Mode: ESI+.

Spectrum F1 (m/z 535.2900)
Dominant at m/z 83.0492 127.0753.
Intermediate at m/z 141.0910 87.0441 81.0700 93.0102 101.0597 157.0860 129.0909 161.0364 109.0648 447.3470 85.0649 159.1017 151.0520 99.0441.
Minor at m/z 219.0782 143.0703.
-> By mass alone: 87.0441 C4H7O2+, 81.0700 C6H9+. Elutes at 358 s.

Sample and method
Source given for the study: environmental samples
MS platform: Q Exactive
Preparation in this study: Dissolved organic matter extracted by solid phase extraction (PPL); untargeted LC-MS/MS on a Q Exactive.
Extract: solid phase extraction PPL
Material: coral reef dissolved organic matter (PPL extract)
Setting: coral reef incubation experiment
Data set: Coral reef DOM - REACTOME Hawaii 2017
